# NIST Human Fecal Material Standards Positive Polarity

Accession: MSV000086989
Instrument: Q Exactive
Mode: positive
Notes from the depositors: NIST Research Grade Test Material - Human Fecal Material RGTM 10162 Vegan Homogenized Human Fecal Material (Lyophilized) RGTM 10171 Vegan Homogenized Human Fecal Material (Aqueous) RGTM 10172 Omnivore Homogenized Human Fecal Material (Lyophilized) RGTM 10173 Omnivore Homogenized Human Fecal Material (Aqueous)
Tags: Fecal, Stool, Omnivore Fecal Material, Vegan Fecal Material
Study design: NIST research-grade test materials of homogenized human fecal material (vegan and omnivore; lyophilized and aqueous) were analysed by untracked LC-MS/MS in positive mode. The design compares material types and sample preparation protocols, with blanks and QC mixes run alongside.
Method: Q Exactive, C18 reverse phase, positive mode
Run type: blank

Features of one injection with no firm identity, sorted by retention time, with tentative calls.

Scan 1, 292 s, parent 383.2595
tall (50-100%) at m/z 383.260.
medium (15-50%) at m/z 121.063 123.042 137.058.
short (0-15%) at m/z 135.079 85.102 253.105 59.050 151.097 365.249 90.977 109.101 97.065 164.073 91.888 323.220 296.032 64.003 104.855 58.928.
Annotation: Ion formula probably C25H35O3+. A better scan would help confirm this. Some main peaks are unassigned, so the spectrum may be mixed.

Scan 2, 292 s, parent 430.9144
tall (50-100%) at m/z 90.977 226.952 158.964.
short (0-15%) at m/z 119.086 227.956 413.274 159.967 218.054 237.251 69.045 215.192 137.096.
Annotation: Likely salt cluster ion: C6H6O12Na7+. Estimated probability 0.84.

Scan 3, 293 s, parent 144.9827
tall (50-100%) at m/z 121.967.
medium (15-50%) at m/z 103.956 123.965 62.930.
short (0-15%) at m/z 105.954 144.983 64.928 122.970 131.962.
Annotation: Likely inorganic or metal-containing ion. Estimated probability 0.80.

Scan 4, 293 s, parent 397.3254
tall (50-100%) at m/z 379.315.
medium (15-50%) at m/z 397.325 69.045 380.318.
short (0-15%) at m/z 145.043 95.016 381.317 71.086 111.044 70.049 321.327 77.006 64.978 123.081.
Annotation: Mass differences fit H2O to 379.315. By mass alone: 69.045 C3H5N2+. Formula: undetermined. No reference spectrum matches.

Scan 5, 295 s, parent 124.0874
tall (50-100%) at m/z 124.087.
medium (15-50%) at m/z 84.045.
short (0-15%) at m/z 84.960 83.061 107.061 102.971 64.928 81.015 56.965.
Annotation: Ion formula probably C6H10N3+.

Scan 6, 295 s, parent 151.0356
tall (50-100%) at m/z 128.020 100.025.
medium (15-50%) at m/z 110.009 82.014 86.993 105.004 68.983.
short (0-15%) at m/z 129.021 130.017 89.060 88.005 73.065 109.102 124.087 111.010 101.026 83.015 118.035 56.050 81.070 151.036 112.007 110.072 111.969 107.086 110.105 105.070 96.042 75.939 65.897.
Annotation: Likely magnesium adduct ion: MgC5H7N2O2+. Estimated probability 0.79.

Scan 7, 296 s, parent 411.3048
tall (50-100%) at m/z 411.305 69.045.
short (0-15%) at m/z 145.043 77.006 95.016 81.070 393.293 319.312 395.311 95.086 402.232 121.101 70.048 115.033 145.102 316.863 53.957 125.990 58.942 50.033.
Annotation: By mass alone: 95.086 C7H11+, 81.070 C6H9+, 69.045 C3H5N2+. Tentative formulas, best first: C23H43N2O2S+, score 0.45. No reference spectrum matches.

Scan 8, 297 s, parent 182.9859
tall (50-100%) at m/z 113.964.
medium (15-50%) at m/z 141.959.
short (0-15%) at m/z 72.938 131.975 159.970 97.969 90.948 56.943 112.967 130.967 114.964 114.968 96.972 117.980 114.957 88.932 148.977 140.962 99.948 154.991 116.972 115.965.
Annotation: Likely inorganic or metal-containing ion. Estimated probability 0.80.

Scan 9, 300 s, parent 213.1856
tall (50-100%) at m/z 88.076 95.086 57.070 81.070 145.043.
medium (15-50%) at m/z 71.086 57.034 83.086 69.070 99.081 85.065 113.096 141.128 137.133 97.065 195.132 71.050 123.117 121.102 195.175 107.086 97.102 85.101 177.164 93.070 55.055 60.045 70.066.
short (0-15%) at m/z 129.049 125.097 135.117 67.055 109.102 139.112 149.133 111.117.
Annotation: Mass differences fit H2O to 195.175, 2 H2O to 177.164. By mass alone: 141.128 C9H17O+, 139.112 C9H15O+, 137.133 C10H17+, 125.097 C8H13O+, 123.117 C9H15+, 113.096 C7H13O+, 111.117 C8H15+, 109.102 C8H13+, 99.081 C6H11O+, 97.102 C7H13+, 97.065 C6H9O+, 95.086 C7H11+, 85.101 C6H13+, 85.065 C5H9O+, 83.086 C6H11+, 81.070 C6H9+, 71.086 C5H11+, 71.050 C4H7O+, 69.070 C5H9+, 67.055 C5H7+, 57.070 C4H9+, 57.034 C3H5O+, 55.055 C4H7+. Formula: undetermined. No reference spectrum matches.

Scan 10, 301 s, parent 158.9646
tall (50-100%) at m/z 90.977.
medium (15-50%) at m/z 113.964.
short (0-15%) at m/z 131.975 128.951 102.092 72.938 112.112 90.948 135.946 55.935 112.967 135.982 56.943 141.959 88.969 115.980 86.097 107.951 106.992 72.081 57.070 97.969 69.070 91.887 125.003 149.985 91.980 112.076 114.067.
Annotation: Likely inorganic or metal-containing ion. Estimated probability 0.80.

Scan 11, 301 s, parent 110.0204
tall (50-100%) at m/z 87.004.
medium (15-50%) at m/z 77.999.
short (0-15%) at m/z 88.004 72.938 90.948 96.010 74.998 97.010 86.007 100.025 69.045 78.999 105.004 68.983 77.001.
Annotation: Likely magnesium adduct ion: MgC2H4N3O+. A better scan would help confirm this. Estimated probability 0.89.

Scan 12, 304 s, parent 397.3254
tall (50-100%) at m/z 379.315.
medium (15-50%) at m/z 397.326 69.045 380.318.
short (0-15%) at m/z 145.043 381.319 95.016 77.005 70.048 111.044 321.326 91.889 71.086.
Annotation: Mass differences fit H2O to 379.315. By mass alone: 69.045 C3H5N2+. Tentative formulas, best first: C23H45N2OS+, score 0.46. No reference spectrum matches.

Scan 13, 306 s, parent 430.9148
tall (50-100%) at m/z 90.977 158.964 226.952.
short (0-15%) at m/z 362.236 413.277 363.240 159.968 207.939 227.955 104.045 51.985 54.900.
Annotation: Likely salt cluster ion: C6H6O12Na7+. Estimated probability 0.84.

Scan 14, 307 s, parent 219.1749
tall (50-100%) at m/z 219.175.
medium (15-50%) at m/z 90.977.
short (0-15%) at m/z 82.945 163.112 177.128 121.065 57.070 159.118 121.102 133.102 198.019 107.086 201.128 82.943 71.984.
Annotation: Ion formula probably C15H23O+.

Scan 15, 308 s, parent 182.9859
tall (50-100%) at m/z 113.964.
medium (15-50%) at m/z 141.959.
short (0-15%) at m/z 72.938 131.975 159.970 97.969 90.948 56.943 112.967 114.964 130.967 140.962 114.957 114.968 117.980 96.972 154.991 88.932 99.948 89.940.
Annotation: Likely inorganic or metal-containing ion. Estimated probability 0.80.

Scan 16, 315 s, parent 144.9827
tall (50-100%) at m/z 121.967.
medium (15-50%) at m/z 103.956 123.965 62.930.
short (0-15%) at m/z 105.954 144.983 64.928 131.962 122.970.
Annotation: Likely inorganic or metal-containing ion. Estimated probability 0.80.
